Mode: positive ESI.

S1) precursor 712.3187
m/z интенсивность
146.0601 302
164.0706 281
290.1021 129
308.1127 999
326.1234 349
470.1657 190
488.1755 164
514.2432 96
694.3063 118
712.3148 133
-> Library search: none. Tentative formulas, best first: C34H50NO15+ (100% of fragment height). Assuming C34H50NO15+: peaks explained: 694.3063 C34H48NO14+, 514.2432 C28H36NO8+, 488.1755 C21H30NO12+, 470.1657 C21H28NO11+, 326.1234 C15H20NO7+, 308.1127 C15H18NO6+, 290.1021 C15H16NO5+, 164.0706 C9H10NO2+, 146.0601 C9H8NO+. Precursor loses H2O to 694.3063. tR 282 s.

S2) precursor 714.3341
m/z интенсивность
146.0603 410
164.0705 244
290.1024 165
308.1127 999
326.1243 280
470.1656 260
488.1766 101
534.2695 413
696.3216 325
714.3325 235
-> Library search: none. Tentative formulas, best first: C34H52NO15+ (98% of fragment height). Assuming C34H52NO15+: assigned ions: 696.3216 C34H50NO14+, 534.2695 C28H40NO9+, 488.1766 C21H30NO12+, 470.1656 C21H28NO11+, 326.1243 C15H20NO7+, 308.1127 C15H18NO6+, 290.1024 C15H16NO5+, 164.0705 C9H10NO2+, 146.0603 C9H8NO+. Precursor loses C6H12O6 to 534.2695. tR 284 s.

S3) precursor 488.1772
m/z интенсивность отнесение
85.0289 90 C4H5O2+
103.0392 70 C4H7O3+
109.0287 41 C6H5O2+
127.0391 199 C6H7O3+
145.0496 103 C6H9O4+
150.0550 199 C8H8NO2+
168.0656 110 C8H10NO3+
182.0812 999 C9H12NO3+
452.1550 80 C21H26NO10+ (loss of 2 H2O)
488.1739 80 C21H30NO12+ precursor
-> Ion C21H30NO12+, likely [M+H]+ of C21H29NO12; structure open. Estimated probability 0.75. tR 284 s.

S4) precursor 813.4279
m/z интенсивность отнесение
85.0290 999 C4H5O2+
95.0496 284 C6H7O+
97.0652 328 C6H9O+
113.0599 188 C6H9O2+
145.0860 228 C7H13O3+
293.1890 185 C21H25O+
311.2001 436 C21H27O2+
327.1956 199 C21H27O3+
329.2122 252 C21H29O3+
795.4124 182
-> Ion C41H65O16+, likely [M+H]+ of C41H64O16; structure open. Estimated probability 0.84. tR 284 s.

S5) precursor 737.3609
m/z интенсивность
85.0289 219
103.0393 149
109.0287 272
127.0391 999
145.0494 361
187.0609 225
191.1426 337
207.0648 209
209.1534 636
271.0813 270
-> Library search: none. Tentative formulas, best first: C34H57O17+ (100% of fragment height). If right, neutral C34H56O17, [M+H]+. Assuming C34H57O17+: fragments: 271.0813 C12H15O7+, 209.1534 C13H21O2+, 207.0648 C11H11O4+, 191.1426 C13H19O+, 187.0609 C8H11O5+, 145.0494 C6H9O4+, 127.0391 C6H7O3+, 109.0287 C6H5O2+, 103.0393 C4H7O3+, 85.0289 C4H5O2+. tR 285 s.

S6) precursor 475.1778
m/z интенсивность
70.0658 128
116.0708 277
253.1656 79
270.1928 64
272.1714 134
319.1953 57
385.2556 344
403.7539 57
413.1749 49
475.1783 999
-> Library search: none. No formula scored well. Low-mass fragments fit 116.0708 C5H10NO2+, 70.0658 C4H8N+. Commonly read as 70.0658 (proline immonium), though other structures fit. tR 285 s.

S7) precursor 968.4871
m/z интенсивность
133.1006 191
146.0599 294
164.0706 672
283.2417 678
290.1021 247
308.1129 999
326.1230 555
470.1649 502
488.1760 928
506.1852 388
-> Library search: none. No formula scored well. Low-mass fragments fit 133.1006 C10H13+. tR 286 s.

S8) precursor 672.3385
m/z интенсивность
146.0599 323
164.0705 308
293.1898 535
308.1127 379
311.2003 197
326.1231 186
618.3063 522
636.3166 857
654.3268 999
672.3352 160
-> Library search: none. Tentative formulas, best first: C36H50NO11+ (97% of fragment height). If right, neutral C36H49NO11, [M+H]+. Assuming C36H50NO11+: fragments: 654.3268 C36H48NO10+, 636.3166 C36H46NO9+, 618.3063 C36H44NO8+, 326.1231 C15H20NO7+, 311.2003 C21H27O2+, 308.1127 C15H18NO6+, 293.1898 C21H25O+, 164.0705 C9H10NO2+, 146.0599 C9H8NO+. Precursor loses H2O to 654.3268, 2 H2O to 636.3166, 3 H2O to 618.3063. tR 287 s.

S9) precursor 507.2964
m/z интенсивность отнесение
69.0342 166 C4H5O+
85.0289 131 C4H5O2+
113.0600 216 C6H9O2+
145.0860 95 C7H13O3+
293.1900 75
309.1834 47
311.2004 160 C21H27O2+ (loss of C7H16O6)
327.1954 280 C21H27O3+ (loss of C7H16O5)
329.2119 64 C21H29O3+ (loss of C7H14O5)
489.2848 999 C28H41O7+ (loss of H2O)
-> Ion C28H43O8+, likely [M+H]+ of C28H42O8; structure open. Estimated probability 0.87. tR 289 s.
Structure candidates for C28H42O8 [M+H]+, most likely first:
- COC1CC(OC2CCC3(C)C(=CCC4C3C(=O)C3(O)OC(C)C5CCC4(O)C53C)C2)OC(C)C1O 0.07
- COC1CC(OC2CCC3(C)C(=CCC4(O)C3C(=O)C3OC(C)C5CCC4(O)C35C)C2)OC(C)C1O 0.06
- something else 0.87

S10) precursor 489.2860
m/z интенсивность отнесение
69.0342 823 C4H5O+
85.0289 225 C4H5O2+
85.0654 141 C5H9O+
95.0496 251 C6H7O+
113.0600 999 C6H9O2+
145.0859 268 C7H13O3+
309.1853 149 C21H25O2+ (loss of C7H16O5)
327.1946 219 C21H27O3+ (loss of C7H14O4)
471.2757 252 C28H39O6+ (loss of H2O)
489.2881 893 C28H41O7+ precursor
-> Tentative composition C28H41O7+. This ion alone may not settle the call. Estimated probability 0.79. tR 290 s.

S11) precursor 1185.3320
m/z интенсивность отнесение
175.0390 147 C10H7O3+
207.0652 999 C11H11O4+
287.0549 315 C15H11O6+
351.1075 93 C17H19O8+
369.1187 35
655.1644 163
-> Ion C55H61O29+, likely [M+H]+ of C55H60O29; structure open. Likely class: Flavonoids. Estimated probability 0.81. tR 290 s.

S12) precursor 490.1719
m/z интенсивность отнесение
113.0600 68 C6H9O2+
121.0649 78 C8H9O+
146.0601 959 C9H8NO+
147.0441 999 C9H7O2+
164.0705 422 C9H10NO2+
290.1021 332 C15H16NO5+
308.1126 865 C15H18NO6+ (loss of C9H10O4)
454.1498 87 C24H24NO8+ (loss of 2 H2O)
472.1600 988 C24H26NO9+ (loss of H2O)
490.1704 306 C24H28NO10+ precursor
-> Tentative composition C24H28NO10+. Estimated probability 0.64. tR 291 s.

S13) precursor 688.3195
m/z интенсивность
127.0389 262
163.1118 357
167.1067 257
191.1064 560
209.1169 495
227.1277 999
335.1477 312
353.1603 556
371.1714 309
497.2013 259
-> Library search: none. Tentative formulas, best first: C32H50NO15+ (97% of fragment height). tR 292 s.

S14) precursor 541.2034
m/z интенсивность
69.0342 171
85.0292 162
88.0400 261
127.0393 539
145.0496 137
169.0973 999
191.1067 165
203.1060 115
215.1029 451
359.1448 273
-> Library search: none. Tentative formulas, best first: C24H33N2O12+ (100% of fragment height). Low-mass fragments fit 127.0393 C6H7O3+, 88.0400 C3H6NO2+, 85.0292 C4H5O2+, 69.0342 C4H5O+. tR 293 s.

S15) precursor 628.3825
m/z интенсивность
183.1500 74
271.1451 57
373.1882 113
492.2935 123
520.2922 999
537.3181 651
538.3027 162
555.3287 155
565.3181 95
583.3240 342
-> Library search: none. No formula scored well. Precursor loses C2H7N to 583.3240, C3H9NO2 to 537.3181. tR 295 s.

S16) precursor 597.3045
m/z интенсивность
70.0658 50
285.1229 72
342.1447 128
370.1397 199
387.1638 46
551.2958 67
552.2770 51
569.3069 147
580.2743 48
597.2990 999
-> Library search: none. No formula scored well. Low-mass fragments fit 70.0658 C4H8N+. Commonly read as 70.0658 (proline immonium), though other structures fit. tR 295 s.

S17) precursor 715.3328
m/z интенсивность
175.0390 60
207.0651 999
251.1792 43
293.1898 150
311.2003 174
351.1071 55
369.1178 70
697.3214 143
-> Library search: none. Tentative formulas, best first: C38H51O13+ (100% of fragment height). If right, neutral C38H50O13, [M+H]+. Assuming C38H51O13+: main product ions: 697.3214 C38H49O12+, 369.1178 C17H21O9+, 351.1071 C17H19O8+, 311.2003 C21H27O2+, 293.1898 C21H25O+, 251.1792 C19H23+, 207.0651 C11H11O4+, 175.0390 C10H7O3+. Precursor loses H2O to 697.3214. tR 298 s.

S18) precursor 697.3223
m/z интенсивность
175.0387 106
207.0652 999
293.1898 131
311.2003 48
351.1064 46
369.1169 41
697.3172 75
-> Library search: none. Tentative formulas, best first: C38H49O12+ (97% of fragment height). If right, neutral C38H48O12, [M+H]+. Assuming C38H49O12+: main product ions: 369.1169 C17H21O9+, 351.1064 C17H19O8+, 311.2003 C21H27O2+, 293.1898 C21H25O+, 207.0652 C11H11O4+, 175.0387 C10H7O3+. tR 299 s.

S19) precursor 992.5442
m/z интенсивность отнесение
69.0342 76 C4H5O+
85.0290 120 C4H5O2+
95.0496 253 C6H7O+
97.0652 999 C6H9O+
113.0599 199 C6H9O2+
145.0858 146 C7H13O3+
161.0808 59 C7H13O4+
273.1315 73
311.2003 69 C21H27O2+
329.2111 54 C21H29O3+
-> Ion C48H82NO20+, likely [M+NH4]+ of C48H78O20; structure open. Likely class: Steroids and steroid derivatives. Estimated probability 0.79. tR 304 s.

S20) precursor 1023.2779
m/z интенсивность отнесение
175.0390 133 C10H7O3+
207.0651 999 C11H11O4+
287.0548 333 C15H11O6+
351.1070 74 C17H19O8+
369.1173 58 C17H21O9+
655.1651 130 C32H31O15+
-> Ion C49H51O24+, likely [M+H]+ of C49H50O24; structure open. Likely class: Flavonoids. Estimated probability 0.78. tR 307 s.

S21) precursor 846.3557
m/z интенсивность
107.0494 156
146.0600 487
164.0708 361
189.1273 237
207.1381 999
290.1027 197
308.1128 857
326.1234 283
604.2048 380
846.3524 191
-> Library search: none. No formula scored well. Low-mass fragments fit 107.0494 C7H7O+. tR 309 s.

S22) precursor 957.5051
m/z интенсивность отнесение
69.0341 214 C4H5O+
85.0289 999 C4H5O2+
95.0496 543 C6H7O+
97.0652 873 C6H9O+
113.0599 358 C6H9O2+
145.0859 465 C7H13O3+
293.1898 233 C21H25O+
311.2004 443 C21H27O2+
329.2108 466 C21H29O3+
473.2902 320 C28H41O6+
-> Ion C48H77O19+, likely [M+H]+ of C48H76O19; structure open. Estimated probability 0.89. tR 317 s.

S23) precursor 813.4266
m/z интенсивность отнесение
69.0342 155 C4H5O+
85.0290 999 C4H5O2+
95.0498 350 C6H7O+
97.0652 744 C6H9O+
99.0446 187 C5H7O2+
113.0601 260 C6H9O2+
129.0548 152 C6H9O3+
161.0810 154 C7H13O4+
311.2004 191 C21H27O2+
329.2108 410 C21H29O3+
-> Ion C41H65O16+, likely [M+H]+ of C41H64O16; structure open. Estimated probability 0.84. tR 318 s.

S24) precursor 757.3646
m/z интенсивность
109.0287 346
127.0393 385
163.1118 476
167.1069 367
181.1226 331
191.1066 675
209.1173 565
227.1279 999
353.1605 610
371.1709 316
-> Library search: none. Tentative formulas, best first: C37H57O16+ (100% of fragment height). If right, neutral C37H56O16, [M+H]+. Assuming C37H57O16+: fragment formulas: 371.1709 C18H27O8+, 353.1605 C18H25O7+, 227.1279 C12H19O4+, 209.1173 C12H17O3+, 191.1066 C12H15O2+, 181.1226 C11H17O2+, 167.1069 C10H15O2+, 163.1118 C11H15O+, 127.0393 C6H7O3+, 109.0287 C6H5O2+. tR 322 s.

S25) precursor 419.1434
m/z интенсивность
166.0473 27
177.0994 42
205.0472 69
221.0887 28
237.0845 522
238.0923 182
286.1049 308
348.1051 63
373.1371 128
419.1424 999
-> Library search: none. Tentative formulas, best first: C18H24N2NaO8+ (91% of fragment height). Precursor loses CH2O2 to 373.1371. tR 327 s.

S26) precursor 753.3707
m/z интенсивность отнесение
85.0289 322 C4H5O2+
97.0289 98 C5H5O2+
127.0390 199 C6H7O3+
145.0493 191 C6H9O4+
251.1792 293 C19H23+
275.1786 89 C21H23+
293.1897 999 C21H25O+
311.2003 501 C21H27O2+
473.2525 107 C27H37O7+
635.3049 309 C33H47O12+ (loss of C5H10O3)
-> Tentative composition C38H57O15+. Estimated probability 0.68. tR 327 s.

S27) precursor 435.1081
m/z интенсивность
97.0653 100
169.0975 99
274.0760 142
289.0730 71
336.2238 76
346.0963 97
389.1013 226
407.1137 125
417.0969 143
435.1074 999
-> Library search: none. Tentative formulas, best first: C17H19N6O6S+ (89% of fragment height). Precursor loses H2O to 417.0969, CO to 407.1137. Low-mass fragments fit 169.0975 C8H13N2O2+, 97.0653 C6H9O+. tR 327 s.

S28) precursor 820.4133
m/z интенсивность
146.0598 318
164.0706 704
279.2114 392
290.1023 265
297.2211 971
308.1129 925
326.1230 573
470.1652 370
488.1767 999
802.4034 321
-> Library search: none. No formula scored well. Precursor loses H2O to 802.4034. tR 329 s.

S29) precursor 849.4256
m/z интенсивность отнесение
207.0658 80 C11H11O4+
336.1686 61
336.2087 126 C23H28O2+•
336.2450 79
337.3119 64 C22H41O2+
347.1219 67
402.4801 73
733.5498 71
831.4128 999 C42H64NaO15+ (loss of H2O)
849.4276 475 C42H66NaO16+ precursor
-> [M+Na]+ of C42H66O16; a weak lead is 3-Glu-28-Glu Medicagenic acid (NMR), CC1(C)CCC2(C(=O)OC3OC(CO)C(O)C(O)C3O)CCC3(C)C(=CCC4C5(C)CC(O)C(OC6OC(CO)C(O)C(O)C6O)C(C)(C(=O)O)C5CCC43C)C2C1 or something close to it. This ion alone may not settle the call. Estimated probability 0.66. tR 330 s.

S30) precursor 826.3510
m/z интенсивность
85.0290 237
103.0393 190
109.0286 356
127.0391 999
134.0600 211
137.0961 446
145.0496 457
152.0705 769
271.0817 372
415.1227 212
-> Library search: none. No formula scored well. Low-mass fragments fit 127.0391 C6H7O3+, 109.0286 C6H5O2+, 103.0393 C4H7O3+, 85.0290 C4H5O2+. tR 332 s.

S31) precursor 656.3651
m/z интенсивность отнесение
131.0856 61 C10H11+
145.1007 112 C11H13+
155.0858 63 C12H11+
157.1012 34
159.1166 51 C12H15+
183.1162 36
197.1332 34
253.1943 77 C19H25+
279.2103 310 C21H27+
297.2212 999 C21H29O+
-> Tentative composition C33H54NO12+. Estimated probability 0.79. tR 344 s.

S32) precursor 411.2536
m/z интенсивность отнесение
83.0497 62 C5H7O+
95.0498 48 C6H7O+
133.1010 41 C10H13+
233.1325 32
251.1790 40 C19H23+ (loss of C7H12O4)
275.1786 43 C21H23+ (loss of C5H12O4)
293.1894 167 C21H25O+ (loss of C5H10O3)
311.2003 999 C21H27O2+ (loss of C5H8O2)
336.2272 31
411.2520 105 C26H35O4+ precursor
-> Tentative composition C26H35O4+. Estimated probability 0.58. tR 347 s.

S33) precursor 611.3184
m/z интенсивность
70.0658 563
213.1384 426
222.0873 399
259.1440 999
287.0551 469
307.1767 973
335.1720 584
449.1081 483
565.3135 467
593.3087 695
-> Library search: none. No formula scored well. Precursor loses H2O to 593.3087, CH2O2 to 565.3135. Low-mass fragments fit 70.0658 C4H8N+. Commonly read as 70.0658 (proline immonium), though other structures fit. tR 359 s.

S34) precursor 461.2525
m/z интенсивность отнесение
83.0497 80 C5H7O+
171.0801 61 C12H11O+
215.1065 150 C14H15O2+
265.1600 65 C19H21O+ (loss of C7H16O6)
293.1895 81 C21H25O+ (loss of C5H12O6)
311.2003 745 C21H27O2+ (loss of C5H10O5)
325.1799 117 C21H25O3+ (loss of C5H12O4)
343.1904 609 C21H27O4+ (loss of C5H10O3)
389.2514 91
443.2428 999 C26H35O6+ (loss of H2O)
-> Ion C26H37O7+, likely [M+H]+ of C26H36O7; structure open. Likely class: Steroids and steroid derivatives. Estimated probability 0.80. tR 378 s.

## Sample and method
Organism or sample type: Stapelia gigantea
Mass spectrometer: Orbitrap Fusion
Setting: botanical garden, adult live plants
Material: leaf
Project: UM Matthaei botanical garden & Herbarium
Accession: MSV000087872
